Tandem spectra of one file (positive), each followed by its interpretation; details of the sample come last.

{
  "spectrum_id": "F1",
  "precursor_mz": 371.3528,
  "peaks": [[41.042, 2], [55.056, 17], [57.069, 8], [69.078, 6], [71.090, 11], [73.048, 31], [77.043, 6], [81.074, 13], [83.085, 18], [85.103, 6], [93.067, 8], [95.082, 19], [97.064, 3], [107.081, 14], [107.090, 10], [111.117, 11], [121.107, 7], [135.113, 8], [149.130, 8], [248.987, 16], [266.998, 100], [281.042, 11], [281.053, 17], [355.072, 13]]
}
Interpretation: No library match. No formula scored well. By mass alone: 111.117 C8H15+, 107.081 C3H11N2O2+, 83.085 C6H11+, 57.069 C4H9+. Elutes at 9.3 min.

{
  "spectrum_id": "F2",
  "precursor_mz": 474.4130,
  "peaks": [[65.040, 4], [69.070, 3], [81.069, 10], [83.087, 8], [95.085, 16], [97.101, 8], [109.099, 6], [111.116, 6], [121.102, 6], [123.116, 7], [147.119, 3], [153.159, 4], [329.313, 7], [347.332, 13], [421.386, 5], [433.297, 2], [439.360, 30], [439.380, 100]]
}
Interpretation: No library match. Ranked ion formulas (unconfirmed): C27H56NO5+ (64% of fragment height). By mass alone: 121.102 C9H13+, 111.116 C8H15+, 97.101 C7H13+, 83.087 C6H11+. Elutes at 9.3 min.

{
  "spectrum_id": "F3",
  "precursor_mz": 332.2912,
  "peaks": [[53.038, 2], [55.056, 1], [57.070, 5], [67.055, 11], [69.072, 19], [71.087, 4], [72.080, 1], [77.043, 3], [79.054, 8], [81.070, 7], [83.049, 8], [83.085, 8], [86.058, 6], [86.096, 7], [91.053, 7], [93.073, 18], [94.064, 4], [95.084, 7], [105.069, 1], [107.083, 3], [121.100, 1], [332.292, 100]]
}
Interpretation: The ion is C20H39NNaO+. This ion alone may not settle the call. Estimated probability 0.94. Elutes at 9.3 min.
Peaks: m/z 53.038 C4H5+; m/z 55.056 C4H7+; m/z 57.070 C4H9+; m/z 67.055 C5H7+; m/z 71.087 C5H11+; m/z 72.080 C4H10N+; m/z 79.054 C6H7+; m/z 81.070 C6H9+; m/z 83.049 C5H7O+; m/z 83.085 C6H11+; m/z 86.096 C5H12N+; m/z 94.064 C4H9NNa+; m/z 332.292 C20H39NNaO+ precursor

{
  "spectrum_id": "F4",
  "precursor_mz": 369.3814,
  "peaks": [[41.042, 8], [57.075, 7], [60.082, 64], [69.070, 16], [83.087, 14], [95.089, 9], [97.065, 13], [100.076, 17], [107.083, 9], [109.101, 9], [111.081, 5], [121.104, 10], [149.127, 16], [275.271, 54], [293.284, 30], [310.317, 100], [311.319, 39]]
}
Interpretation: Likely formula C23H49N2O ([M]+, ion C23H49N2O+). Some main peaks are unassigned, so the spectrum may be mixed. Elutes at 9.3 min.

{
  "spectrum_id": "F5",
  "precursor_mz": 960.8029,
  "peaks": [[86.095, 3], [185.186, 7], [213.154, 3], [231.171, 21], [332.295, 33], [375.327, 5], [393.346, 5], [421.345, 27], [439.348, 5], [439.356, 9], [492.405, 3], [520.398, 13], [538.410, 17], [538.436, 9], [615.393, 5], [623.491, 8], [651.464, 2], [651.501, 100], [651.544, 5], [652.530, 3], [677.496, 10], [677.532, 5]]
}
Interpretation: Tentative composition C62H106NO6+. Estimated probability 0.81. Elutes at 9.3 min.
Peaks: m/z 332.295 C22H38NO+; m/z 375.327 C25H43O2+; m/z 421.345 C30H45O+; m/z 439.356 C30H47O2+; m/z 538.410 C31H56NO6+; m/z 651.501 C42H67O5+

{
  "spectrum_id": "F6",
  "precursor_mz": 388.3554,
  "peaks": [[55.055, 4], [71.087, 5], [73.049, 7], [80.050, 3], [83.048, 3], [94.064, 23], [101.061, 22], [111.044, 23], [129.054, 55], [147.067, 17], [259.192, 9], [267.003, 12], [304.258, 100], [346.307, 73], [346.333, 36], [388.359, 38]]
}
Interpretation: Likely formula C26H45NO ([M+H]+, ion C26H46NO+). Some main peaks are unassigned, so the spectrum may be mixed. Elutes at 9.4 min.

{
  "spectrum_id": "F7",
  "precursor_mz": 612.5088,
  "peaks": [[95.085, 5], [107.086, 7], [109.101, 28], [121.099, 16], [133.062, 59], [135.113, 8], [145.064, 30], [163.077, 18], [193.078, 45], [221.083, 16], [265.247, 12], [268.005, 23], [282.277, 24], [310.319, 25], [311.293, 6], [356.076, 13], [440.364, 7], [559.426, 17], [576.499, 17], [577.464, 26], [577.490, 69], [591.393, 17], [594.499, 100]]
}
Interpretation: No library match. No formula scored well. Precursor loses H2O to 594.499. By mass alone: 107.086 C8H11+. Elutes at 9.4 min.

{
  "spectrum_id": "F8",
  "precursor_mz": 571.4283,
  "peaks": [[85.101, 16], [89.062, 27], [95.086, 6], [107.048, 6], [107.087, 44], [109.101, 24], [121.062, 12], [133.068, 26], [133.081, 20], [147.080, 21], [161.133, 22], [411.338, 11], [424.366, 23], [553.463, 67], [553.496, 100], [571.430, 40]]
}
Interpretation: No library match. No formula scored well. By mass alone: 161.133 C12H17+, 95.086 C7H11+, 85.101 C6H13+. Elutes at 9.4 min.

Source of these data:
Source given for the study: unidentified soil organisms
Mass spectrometer: TripleTOF 5600
Method: positive mode, TripleTOF 5600
Material: soil
Dataset: Nitrogen deposition soil samples
